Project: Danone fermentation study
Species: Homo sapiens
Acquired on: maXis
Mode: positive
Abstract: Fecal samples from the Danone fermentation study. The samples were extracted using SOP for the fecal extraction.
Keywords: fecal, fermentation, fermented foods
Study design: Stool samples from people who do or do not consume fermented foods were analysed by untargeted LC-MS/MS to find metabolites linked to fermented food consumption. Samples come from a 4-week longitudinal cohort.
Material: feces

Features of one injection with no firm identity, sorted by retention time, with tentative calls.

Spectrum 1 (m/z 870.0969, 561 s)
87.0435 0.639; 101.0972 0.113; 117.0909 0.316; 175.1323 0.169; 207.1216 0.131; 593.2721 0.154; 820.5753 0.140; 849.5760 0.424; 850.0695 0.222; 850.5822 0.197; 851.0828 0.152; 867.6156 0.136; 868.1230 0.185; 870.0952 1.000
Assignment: By mass alone: 117.0909 C6H13O2+, 87.0435 C4H7O2+.

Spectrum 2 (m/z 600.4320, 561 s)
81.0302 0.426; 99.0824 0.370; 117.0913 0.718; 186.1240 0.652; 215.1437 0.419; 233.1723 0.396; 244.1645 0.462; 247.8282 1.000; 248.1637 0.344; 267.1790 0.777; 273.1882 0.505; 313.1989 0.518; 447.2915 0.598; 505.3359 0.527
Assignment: By mass alone: 117.0913 C6H13O2+.

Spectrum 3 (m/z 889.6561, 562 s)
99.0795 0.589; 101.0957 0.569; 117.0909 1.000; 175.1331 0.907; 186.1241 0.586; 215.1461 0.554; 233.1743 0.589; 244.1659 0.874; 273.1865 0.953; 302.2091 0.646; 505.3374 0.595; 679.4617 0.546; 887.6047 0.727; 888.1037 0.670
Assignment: By mass alone: 117.0909 C6H13O2+.

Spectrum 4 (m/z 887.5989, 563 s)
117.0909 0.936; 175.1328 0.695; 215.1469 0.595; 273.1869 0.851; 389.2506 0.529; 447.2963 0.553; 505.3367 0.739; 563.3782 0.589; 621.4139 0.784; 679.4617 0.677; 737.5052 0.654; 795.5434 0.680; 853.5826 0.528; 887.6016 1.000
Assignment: By mass alone: 117.0909 C6H13O2+.

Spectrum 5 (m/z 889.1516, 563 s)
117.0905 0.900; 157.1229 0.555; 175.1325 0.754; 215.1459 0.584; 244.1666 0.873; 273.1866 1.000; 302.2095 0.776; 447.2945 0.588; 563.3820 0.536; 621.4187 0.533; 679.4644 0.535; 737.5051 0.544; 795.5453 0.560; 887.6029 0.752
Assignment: By mass alone: 157.1229 C9H17O2+.

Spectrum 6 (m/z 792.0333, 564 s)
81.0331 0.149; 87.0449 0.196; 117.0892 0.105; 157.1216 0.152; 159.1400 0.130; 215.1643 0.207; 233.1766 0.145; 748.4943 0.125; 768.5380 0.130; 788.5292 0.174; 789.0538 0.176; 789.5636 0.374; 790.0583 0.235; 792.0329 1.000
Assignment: By mass alone: 87.0449 C4H7O2+.

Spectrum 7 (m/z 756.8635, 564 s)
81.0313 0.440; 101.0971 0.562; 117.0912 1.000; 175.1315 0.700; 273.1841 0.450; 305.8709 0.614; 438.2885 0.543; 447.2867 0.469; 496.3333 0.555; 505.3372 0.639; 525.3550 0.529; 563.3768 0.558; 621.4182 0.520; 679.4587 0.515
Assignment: By mass alone: 117.0912 C6H13O2+.

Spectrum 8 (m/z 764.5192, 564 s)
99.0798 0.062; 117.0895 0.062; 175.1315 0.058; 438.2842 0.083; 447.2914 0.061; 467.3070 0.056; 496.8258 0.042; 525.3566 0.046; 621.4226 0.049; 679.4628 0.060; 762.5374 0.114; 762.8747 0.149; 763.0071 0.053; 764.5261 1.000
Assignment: Tentative composition C43H75NO8P+. This scan alone may not settle the call.

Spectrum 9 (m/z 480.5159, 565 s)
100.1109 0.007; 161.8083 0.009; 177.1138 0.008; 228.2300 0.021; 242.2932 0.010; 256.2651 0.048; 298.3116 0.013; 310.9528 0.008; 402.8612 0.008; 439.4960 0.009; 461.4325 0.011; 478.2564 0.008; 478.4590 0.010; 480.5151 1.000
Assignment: Tentative composition C32H66NO+. This scan alone may not settle the call.

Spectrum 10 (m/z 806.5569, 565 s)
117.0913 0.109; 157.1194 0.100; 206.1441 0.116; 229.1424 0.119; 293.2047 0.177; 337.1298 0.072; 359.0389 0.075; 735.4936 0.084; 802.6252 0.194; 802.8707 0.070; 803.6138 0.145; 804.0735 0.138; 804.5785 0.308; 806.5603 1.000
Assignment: By mass alone: 117.0913 C6H13O2+.

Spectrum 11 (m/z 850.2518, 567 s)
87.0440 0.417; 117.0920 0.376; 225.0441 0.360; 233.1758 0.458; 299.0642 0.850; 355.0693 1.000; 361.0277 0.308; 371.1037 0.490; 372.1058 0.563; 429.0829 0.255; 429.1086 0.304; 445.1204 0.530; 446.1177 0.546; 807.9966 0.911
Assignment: Reads as siloxane background ion. This scan alone may not settle the call.

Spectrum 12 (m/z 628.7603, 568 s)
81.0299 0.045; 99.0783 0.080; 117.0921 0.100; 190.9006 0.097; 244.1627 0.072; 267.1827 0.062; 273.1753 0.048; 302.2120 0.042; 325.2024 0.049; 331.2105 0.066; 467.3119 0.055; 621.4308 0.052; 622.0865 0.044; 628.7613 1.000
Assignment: Reads as inorganic or metal-containing ion. This scan alone may not settle the call.

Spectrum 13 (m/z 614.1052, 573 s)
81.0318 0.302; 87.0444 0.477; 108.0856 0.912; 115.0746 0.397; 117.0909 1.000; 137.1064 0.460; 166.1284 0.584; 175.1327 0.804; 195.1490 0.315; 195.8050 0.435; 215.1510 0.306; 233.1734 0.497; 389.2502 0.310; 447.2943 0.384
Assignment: By mass alone: 137.1064 C8H13N2+, 87.0444 C4H7O2+.

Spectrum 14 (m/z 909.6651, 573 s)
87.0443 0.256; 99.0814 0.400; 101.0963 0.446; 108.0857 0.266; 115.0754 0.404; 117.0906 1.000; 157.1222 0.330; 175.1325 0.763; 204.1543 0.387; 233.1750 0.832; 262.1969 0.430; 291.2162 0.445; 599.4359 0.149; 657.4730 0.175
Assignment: By mass alone: 157.1222 C9H17O2+, 115.0754 C6H11O2+, 101.0963 C6H13O+, 87.0443 C4H7O2+.

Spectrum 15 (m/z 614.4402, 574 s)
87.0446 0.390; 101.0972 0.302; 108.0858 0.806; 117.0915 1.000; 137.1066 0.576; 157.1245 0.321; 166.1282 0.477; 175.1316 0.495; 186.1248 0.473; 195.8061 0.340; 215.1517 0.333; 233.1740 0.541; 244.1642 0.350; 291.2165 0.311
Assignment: By mass alone: 137.1066 C8H13N2+, 117.0915 C6H13O2+, 87.0446 C4H7O2+.

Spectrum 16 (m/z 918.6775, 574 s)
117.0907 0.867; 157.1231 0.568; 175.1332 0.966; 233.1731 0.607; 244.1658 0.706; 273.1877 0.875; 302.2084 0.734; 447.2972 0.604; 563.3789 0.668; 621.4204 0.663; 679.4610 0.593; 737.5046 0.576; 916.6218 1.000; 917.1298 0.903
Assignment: Unassigned.

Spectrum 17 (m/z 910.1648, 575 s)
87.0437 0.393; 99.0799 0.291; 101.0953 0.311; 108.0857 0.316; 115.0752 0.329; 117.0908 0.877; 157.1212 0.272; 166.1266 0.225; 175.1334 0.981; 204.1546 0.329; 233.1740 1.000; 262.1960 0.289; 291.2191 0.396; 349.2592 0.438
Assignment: By mass alone: 87.0437 C4H7O2+.

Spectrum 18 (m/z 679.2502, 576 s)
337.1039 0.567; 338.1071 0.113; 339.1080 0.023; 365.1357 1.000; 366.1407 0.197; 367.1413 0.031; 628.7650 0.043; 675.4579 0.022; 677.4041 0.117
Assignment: Ranked ion formulas (unconfirmed): C35H39N2O12+, score 0.09.

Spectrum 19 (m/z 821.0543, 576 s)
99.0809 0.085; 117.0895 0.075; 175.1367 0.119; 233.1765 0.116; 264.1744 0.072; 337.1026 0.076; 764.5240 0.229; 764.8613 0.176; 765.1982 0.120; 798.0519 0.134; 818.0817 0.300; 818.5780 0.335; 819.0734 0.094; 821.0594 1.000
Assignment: By mass alone: 99.0809 C6H11O+.

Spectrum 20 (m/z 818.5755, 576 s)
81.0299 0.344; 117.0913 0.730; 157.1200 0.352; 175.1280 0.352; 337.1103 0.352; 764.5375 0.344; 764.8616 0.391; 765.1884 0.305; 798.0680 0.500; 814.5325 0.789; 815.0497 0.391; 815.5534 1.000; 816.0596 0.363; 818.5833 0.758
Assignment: By mass alone: 117.0913 C6H13O2+.

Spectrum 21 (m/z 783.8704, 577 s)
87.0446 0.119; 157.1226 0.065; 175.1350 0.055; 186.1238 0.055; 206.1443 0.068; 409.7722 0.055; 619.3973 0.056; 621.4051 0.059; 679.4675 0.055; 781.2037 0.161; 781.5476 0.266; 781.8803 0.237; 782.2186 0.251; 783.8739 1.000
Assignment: By mass alone: 157.1226 C9H17O2+, 87.0446 C4H7O2+.

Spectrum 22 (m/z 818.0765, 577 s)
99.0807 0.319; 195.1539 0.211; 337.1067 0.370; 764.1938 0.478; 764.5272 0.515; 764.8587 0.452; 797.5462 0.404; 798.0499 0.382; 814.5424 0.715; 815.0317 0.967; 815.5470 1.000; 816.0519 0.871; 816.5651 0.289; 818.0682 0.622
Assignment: By mass alone: 99.0807 C6H11O+.

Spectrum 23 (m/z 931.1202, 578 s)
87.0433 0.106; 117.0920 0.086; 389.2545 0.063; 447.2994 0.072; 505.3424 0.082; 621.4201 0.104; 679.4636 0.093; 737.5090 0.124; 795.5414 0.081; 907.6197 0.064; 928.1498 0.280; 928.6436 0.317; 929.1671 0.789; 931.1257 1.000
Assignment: By mass alone: 87.0433 C4H7O2+.

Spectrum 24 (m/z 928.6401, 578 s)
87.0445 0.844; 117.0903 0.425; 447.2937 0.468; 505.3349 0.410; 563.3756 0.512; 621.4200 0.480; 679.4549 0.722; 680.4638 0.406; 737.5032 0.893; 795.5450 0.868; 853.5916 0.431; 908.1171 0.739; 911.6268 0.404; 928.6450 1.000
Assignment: By mass alone: 87.0445 C4H7O2+.

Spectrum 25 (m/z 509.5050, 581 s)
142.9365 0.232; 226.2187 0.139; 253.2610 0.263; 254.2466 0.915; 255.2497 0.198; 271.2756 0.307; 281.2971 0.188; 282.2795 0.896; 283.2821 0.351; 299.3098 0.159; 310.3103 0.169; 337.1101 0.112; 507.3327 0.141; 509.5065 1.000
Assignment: Tentatively N-[2-(tetradecanoylamino)ethyl]hexadecanamide, CCCCCCCCCCCCCCCC(=O)NCCNC(=O)CCCCCCCCCCCCC or a related isomer (C32H64N2O2, [M+H]+). This scan alone may not settle the call.
Possible structures for C32H64N2O2 [M+H]+ (probability): 0.59 N-[2-(tetradecanoylamino)ethyl]hexadecanamide, CCCCCCCCCCCCCCCC(=O)NCCNC(=O)CCCCCCCCCCCCC | 0.41 none of these
Peak assignments: m/z 509.5065 precursor | m/z 310.3103 C20H40NO+ loss of C12H25NO | m/z 282.2795 C18H36NO+ | m/z 271.2756 C16H35N2O+ | m/z 254.2466 C16H32NO+

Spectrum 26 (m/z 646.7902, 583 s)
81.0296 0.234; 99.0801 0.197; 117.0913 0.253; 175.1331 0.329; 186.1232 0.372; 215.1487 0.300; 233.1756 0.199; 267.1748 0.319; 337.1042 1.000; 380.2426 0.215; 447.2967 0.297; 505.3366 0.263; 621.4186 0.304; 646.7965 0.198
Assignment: By mass alone: 117.0913 C6H13O2+.

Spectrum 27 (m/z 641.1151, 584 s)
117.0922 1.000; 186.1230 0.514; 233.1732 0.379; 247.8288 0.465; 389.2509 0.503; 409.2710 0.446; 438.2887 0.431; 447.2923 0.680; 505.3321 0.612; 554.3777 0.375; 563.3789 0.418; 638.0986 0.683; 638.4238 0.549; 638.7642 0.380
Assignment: Tentative composition C30H25O16+. This scan alone may not settle the call. Some main peaks are unassigned, so the spectrum may be mixed.

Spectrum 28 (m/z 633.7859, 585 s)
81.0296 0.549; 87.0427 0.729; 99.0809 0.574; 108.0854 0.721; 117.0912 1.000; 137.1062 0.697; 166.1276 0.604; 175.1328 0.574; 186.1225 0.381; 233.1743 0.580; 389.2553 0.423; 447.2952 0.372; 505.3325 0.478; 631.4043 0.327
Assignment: By mass alone: 117.0912 C6H13O2+, 99.0809 C6H11O+.

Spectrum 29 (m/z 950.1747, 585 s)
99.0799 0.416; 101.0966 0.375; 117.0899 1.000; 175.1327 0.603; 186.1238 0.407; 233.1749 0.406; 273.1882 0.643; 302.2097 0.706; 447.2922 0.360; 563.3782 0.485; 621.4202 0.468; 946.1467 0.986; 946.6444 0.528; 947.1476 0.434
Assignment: By mass alone: 101.0966 C6H13O+.
